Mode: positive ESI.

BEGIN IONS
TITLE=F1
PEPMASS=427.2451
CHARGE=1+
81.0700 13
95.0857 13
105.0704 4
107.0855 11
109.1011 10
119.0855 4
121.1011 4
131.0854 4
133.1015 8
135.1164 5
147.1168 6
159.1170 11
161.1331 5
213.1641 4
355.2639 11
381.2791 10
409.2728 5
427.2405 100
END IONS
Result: Fragments with one fitting formula: 161.1331 C12H17+, 159.1170 C12H15+, 147.1168 C11H15+, 135.1164 C10H15+, 133.1015 C10H13+, 131.0854 C10H11+, 121.1011 C9H13+, 119.0855 C9H11+, 109.1011 C8H13+, 107.0855 C8H11+, 105.0704 C8H9+, 95.0857 C7H11+, 81.0700 C6H9+. Formula candidates: C19H40O8P+ (score 0.24, explains 79%). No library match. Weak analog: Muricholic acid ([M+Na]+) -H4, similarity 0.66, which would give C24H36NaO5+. Observed at 269 s.

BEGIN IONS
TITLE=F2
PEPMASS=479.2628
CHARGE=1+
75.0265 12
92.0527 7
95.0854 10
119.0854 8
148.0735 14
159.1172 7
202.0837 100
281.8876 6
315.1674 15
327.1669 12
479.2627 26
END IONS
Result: Fragments with one fitting formula: 159.1172 C12H15+, 119.0854 C9H11+, 95.0854 C7H11+. Formula: undetermined. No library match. Observed at 262 s.

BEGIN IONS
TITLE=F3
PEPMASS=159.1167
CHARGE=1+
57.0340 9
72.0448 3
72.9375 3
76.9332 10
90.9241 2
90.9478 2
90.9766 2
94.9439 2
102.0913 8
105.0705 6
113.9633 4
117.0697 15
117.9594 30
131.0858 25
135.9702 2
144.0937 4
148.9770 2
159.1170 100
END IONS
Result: Composition C12H15+; not identified further. This scan alone may not settle the call. Observed at 272 s.

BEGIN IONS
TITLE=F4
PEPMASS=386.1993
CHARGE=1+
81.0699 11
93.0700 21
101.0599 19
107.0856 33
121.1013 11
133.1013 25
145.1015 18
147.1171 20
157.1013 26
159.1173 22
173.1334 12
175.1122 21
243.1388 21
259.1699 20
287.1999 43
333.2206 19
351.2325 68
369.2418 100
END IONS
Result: Fragments with one fitting formula: 173.1334 C13H17+, 159.1173 C12H15+, 157.1013 C12H13+, 147.1171 C11H15+, 145.1015 C11H13+, 133.1013 C10H13+, 121.1013 C9H13+, 107.0856 C8H11+, 101.0599 C5H9O2+, 93.0700 C7H9+, 81.0699 C6H9+. Formula: undetermined. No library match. Observed at 266 s.

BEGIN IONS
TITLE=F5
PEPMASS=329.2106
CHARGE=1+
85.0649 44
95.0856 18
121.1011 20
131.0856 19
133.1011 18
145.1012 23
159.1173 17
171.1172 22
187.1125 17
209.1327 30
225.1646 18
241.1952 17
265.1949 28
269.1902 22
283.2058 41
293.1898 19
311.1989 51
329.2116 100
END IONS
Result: Composition C21H29O3+; not identified further. Estimated probability 1.00. Observed at 260 s.
Peak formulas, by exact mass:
85.0649 = C5H9O+
95.0856 = C7H11+
121.1011 = C9H13+
131.0856 = C10H11+ (C11H18O3 lost)
133.1011 = C10H13+ (C11H16O3 lost)
145.1012 = C11H13+ (C10H16O3 lost)
159.1173 = C12H15+ (C9H14O3 lost)
171.1172 = C13H15+ (C8H14O3 lost)
187.1125 = C13H15O+ (C8H14O2 lost)
209.1327 = C16H17+ (C5H12O3 lost)
225.1646 = C17H21+ (C4H8O3 lost)
241.1952 = C18H25+ (C3H4O3 lost)
265.1949 = C20H25+ (CH2O2 + H2O lost)
269.1902 = C19H25O+ (C2H4O2 lost)
283.2058 = C20H27O+ (CH2O2 lost)
293.1898 = C21H25O+ (2 H2O lost)
329.2116 = C21H29O3+ precursor

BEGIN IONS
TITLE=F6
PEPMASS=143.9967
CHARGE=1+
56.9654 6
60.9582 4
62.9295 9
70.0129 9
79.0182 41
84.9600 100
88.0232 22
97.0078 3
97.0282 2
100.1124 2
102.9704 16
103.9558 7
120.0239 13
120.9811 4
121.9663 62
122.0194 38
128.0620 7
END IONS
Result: Likely inorganic or metal-containing ion. This scan alone may not settle the call. Estimated probability 0.78. Observed at 274 s.

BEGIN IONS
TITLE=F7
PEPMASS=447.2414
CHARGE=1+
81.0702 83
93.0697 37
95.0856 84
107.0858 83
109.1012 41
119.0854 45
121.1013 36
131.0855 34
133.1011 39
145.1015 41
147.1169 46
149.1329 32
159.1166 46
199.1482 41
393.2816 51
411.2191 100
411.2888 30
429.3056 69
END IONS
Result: Fragments with one fitting formula: 159.1166 C12H15+, 149.1329 C11H17+, 147.1169 C11H15+, 145.1015 C11H13+, 133.1011 C10H13+, 131.0855 C10H11+, 121.1013 C9H13+, 119.0854 C9H11+, 109.1012 C8H13+, 107.0858 C8H11+, 95.0856 C7H11+, 93.0697 C7H9+, 81.0702 C6H9+. Formula candidates: C22H39O7S+ (score 0.08, explains 81%). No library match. Observed at 263 s.

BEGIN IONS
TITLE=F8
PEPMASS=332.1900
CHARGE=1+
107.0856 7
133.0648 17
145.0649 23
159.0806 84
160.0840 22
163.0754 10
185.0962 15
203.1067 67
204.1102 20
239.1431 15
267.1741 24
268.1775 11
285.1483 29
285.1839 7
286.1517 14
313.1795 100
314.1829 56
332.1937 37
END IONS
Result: Reads as calcium adduct ion (CaC18H30NO2+). Estimated probability 0.54. Observed at 276 s.

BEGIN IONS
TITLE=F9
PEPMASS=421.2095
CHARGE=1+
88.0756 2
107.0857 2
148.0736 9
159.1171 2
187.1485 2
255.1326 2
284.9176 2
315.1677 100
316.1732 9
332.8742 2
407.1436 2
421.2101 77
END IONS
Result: C23H30N2NaO4+; most likely C23H30N2O4 as [M+Na]+. No structure assigned. Estimated probability 0.75. Observed at 276 s.
Peak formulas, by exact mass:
148.0736 = C7H11NNaO+
315.1677 = C16H24N2NaO3+ (C7H6O lost)
421.2101 = C23H30N2NaO4+ precursor

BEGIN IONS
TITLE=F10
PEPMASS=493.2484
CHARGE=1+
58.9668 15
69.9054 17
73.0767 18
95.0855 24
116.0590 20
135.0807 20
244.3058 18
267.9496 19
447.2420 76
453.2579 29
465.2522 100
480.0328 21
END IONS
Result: Neutral losses: CH2O2 to 447.2420. Formula candidates: C32H33N2O3+ (score 0.84, explains 51%). The first would be C32H32N2O3 as [M+H]+. Assuming C32H33N2O3+: main product ions: 465.2522 C31H33N2O2+, 447.2420 C31H31N2O+, 135.0807 C9H11O+, 95.0855 C7H11+, 73.0767 C3H9N2+. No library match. Observed at 271 s.

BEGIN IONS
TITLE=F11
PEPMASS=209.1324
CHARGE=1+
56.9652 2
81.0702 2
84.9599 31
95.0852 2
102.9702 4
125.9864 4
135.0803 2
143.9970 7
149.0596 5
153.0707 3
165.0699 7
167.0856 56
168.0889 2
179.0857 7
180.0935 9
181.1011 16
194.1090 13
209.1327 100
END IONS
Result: Tentative composition C16H17+. Estimated probability 0.70. Observed at 268 s.
Peak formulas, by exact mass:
153.0707 = C12H9+ (C4H8 lost)
165.0699 = C13H9+ (C3H8 lost)
167.0856 = C13H11+ (C3H6 lost)
179.0857 = C14H11+ (C2H6 lost)
180.0935 = C14H12+•
181.1011 = C14H13+ (C2H4 lost)
194.1090 = C15H14+•
209.1327 = C16H17+ precursor

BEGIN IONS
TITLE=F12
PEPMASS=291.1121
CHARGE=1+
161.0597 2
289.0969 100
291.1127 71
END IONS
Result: Tentative composition C18H15N2O2+. This scan alone may not settle the call. Observed at 262 s.

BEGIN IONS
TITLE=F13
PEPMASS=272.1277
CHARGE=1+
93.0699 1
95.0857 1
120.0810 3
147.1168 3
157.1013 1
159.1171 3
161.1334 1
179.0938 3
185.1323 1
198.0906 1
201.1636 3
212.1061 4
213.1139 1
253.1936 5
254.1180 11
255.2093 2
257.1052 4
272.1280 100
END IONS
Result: C16H18NO3+; most likely C16H17NO3 as [M+H]+. No structure assigned. Estimated probability 0.82. Observed at 269 s.
Peak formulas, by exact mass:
93.0699 = C7H9+ (C9H9NO3 lost)
95.0857 = C7H11+ (C9H7NO3 lost)
120.0810 = C8H10N+ (C8H8O3 lost)
147.1168 = C11H15+ (C5H3NO3 lost)
157.1013 = C12H13+ (C4H5NO3 lost)
159.1171 = C12H15+ (C4H3NO3 lost)
179.0938 = C10H13NO2+•
185.1323 = C14H17+ (C2HNO3 lost)
198.0906 = C13H12NO+ (C3H6O2 lost)
254.1180 = C16H16NO2+ (H2O lost)
257.1052 = C15H15NO3+•
272.1280 = C16H18NO3+ precursor

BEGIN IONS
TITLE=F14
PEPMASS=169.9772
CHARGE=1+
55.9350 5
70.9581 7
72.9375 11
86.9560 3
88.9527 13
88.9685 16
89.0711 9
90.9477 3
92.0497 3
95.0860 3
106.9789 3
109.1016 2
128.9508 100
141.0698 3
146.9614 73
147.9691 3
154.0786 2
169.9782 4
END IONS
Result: Likely inorganic or metal-containing ion. Estimated probability 0.80. Observed at 269 s.

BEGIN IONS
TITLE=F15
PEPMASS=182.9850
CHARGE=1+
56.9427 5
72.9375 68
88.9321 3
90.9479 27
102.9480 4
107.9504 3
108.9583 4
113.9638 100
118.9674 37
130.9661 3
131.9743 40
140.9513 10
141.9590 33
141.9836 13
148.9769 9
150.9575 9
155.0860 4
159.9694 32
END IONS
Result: Likely inorganic or metal-containing ion. Estimated probability 0.80. Observed at 260 s.

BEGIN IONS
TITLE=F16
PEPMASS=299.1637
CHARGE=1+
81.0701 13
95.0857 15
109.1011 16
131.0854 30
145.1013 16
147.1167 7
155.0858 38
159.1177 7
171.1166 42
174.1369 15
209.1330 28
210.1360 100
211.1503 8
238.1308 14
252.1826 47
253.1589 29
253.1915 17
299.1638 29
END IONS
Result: Composition C19H23O3+; not identified further. This scan alone may not settle the call. Estimated probability 0.95. Observed at 268 s.
Peak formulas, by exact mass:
81.0701 = C6H9+
95.0857 = C7H11+
109.1011 = C8H13+ (C11H10O3 lost)
131.0854 = C10H11+ (C9H12O3 lost)
145.1013 = C11H13+ (C8H10O3 lost)
147.1167 = C11H15+ (C8H8O3 lost)
155.0858 = C12H11+ (C7H12O3 lost)
159.1177 = C12H15+ (C7H8O3 lost)
171.1166 = C13H15+ (C6H8O3 lost)
209.1330 = C16H17+ (C3H6O3 lost)
253.1589 = C18H21O+ (CH2O2 lost)
299.1638 = C19H23O3+ precursor

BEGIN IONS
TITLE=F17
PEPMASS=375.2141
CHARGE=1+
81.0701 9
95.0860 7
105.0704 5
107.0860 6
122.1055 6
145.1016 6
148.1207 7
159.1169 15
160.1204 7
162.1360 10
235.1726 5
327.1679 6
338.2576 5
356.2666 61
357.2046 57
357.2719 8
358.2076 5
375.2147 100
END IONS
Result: C20H32NaO5+; most likely C20H32O5 as [M+Na]+. No structure assigned. Observed at 267 s.

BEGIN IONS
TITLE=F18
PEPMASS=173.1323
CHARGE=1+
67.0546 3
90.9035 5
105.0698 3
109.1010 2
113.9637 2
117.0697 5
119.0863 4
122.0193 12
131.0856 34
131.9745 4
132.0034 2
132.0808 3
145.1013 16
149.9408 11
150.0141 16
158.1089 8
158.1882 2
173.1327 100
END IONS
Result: Composition C13H17+; not identified further. This scan alone may not settle the call. Estimated probability 0.98. Observed at 270 s.
Peak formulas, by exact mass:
67.0546 = C5H7+ (C8H10 lost)
105.0698 = C8H9+ (C5H8 lost)
109.1010 = C8H13+ (C5H4 lost)
117.0697 = C9H9+ (C4H8 lost)
119.0863 = C9H11+ (C4H6 lost)
131.0856 = C10H11+ (C3H6 lost)
145.1013 = C11H13+ (C2H4 lost)
158.1089 = C12H14+•
173.1327 = C13H17+ precursor
Possible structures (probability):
1,4,4-trimethyl-2,3-dihydronaphthalen-1-ol, CC1(C)CCC(C)(O)c2ccccc21 as [M+H-H2O]+, p=0.16
1,1,6-Trimethyl-1,2-dihydronaphthalene, Cc1ccc2c(c1)C=CCC2(C)C as [M+H]+, p=0.05
2-(5,6,7,8-tetrahydronaphthalen-2-yl)propan-2-ol, CC(C)(O)c1ccc2c(c1)CCCC2 as [M+H-H2O]+, p=0.04
other, p=0.75

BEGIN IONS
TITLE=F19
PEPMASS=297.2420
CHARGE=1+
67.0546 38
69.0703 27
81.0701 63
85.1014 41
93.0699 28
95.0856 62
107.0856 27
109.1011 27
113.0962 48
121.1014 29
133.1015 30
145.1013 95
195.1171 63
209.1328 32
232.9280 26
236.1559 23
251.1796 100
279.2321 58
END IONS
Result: Composition C18H33O3+; not identified further. Estimated probability 0.92. Observed at 275 s.
Peak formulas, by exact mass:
67.0546 = C5H7+
69.0703 = C5H9+
81.0701 = C6H9+
85.1014 = C6H13+
93.0699 = C7H9+
95.0856 = C7H11+
107.0856 = C8H11+ (C10H22O3 lost)
109.1011 = C8H13+ (C10H20O3 lost)
113.0962 = C7H13O+ (C11H20O2 lost)
121.1014 = C9H13+ (C9H20O3 lost)
133.1015 = C10H13+ (C8H20O3 lost)
145.1013 = C11H13+ (C7H20O3 lost)
279.2321 = C18H31O2+ (H2O lost)

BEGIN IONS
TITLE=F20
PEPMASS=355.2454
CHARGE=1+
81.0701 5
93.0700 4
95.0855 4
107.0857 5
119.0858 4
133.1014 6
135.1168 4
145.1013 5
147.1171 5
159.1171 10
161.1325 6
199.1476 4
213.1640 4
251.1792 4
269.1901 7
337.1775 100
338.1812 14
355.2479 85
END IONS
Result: Fragments with one fitting formula: 161.1325 C12H17+, 159.1171 C12H15+, 133.1014 C10H13+, 81.0701 C6H9+. Formula: undetermined. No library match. Observed at 276 s.

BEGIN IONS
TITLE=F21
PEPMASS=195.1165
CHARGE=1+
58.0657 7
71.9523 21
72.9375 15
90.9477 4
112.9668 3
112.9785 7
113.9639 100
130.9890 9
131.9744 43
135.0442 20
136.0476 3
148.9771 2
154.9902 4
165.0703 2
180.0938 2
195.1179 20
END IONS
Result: Tentative composition C15H15+. This ion alone may not settle the call. Some main peaks are unassigned, so the spectrum may be mixed. Observed at 277 s.

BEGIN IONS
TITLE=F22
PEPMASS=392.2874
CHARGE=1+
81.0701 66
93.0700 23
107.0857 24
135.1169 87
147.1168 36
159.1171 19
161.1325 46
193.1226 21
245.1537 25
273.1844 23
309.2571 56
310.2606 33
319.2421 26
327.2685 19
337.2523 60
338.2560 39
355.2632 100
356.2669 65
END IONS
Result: Likely 12-Ketolithocholic acid, CC(CCC(=O)O)C1CCC2C3CCC4CC(O)CCC4(C)C3CC(=O)C12C or a close isomer (C24H38O4, [M+H]+). Likely class: Steroids and steroid derivatives. What was isolated is the M+1 isotope of that ion. Estimated probability 0.78. Observed at 262 s.

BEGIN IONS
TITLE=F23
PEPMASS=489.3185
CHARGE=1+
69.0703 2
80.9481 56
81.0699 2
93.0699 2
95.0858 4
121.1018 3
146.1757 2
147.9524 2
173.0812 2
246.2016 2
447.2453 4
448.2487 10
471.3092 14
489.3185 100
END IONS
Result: Tentative composition C27H46NaO6+. Observed at 263 s.

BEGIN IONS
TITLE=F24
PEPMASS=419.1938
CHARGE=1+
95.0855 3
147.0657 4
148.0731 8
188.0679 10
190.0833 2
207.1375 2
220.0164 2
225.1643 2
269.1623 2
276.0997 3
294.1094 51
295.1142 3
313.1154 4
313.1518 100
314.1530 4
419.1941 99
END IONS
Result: Tentative composition C23H28N2NaO4+. Estimated probability 0.64. Observed at 268 s.
Peak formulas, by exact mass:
148.0731 = C7H11NNaO+
188.0679 = C9H11NNaO2+
294.1094 = C16H17NNaO3+ (C7H11NO lost)
313.1518 = C16H22N2NaO3+ (C7H6O lost)
419.1941 = C23H28N2NaO4+ precursor

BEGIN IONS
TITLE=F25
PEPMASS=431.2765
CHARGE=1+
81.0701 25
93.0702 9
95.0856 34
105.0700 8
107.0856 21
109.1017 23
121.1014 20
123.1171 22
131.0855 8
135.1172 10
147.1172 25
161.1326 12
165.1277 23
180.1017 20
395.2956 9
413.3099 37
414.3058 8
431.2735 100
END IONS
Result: Fragments with one fitting formula: 165.1277 C11H17O+, 161.1326 C12H17+, 147.1172 C11H15+, 135.1172 C10H15+, 131.0855 C10H11+, 123.1171 C9H15+, 121.1014 C9H13+, 109.1017 C8H13+, 107.0856 C8H11+, 105.0700 C8H9+, 95.0856 C7H11+, 93.0702 C7H9+, 81.0701 C6H9+. Formula: undetermined. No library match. Observed at 273 s.

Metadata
Organism: Rattus norvegicus
Instrument: Q Exactive
Study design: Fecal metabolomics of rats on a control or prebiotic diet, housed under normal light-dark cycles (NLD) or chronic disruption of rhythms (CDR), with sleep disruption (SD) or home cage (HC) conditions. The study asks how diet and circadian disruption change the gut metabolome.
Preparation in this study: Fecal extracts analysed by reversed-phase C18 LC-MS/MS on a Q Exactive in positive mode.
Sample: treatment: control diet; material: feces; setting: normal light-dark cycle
Project: ONR Primary - Rat - fecal
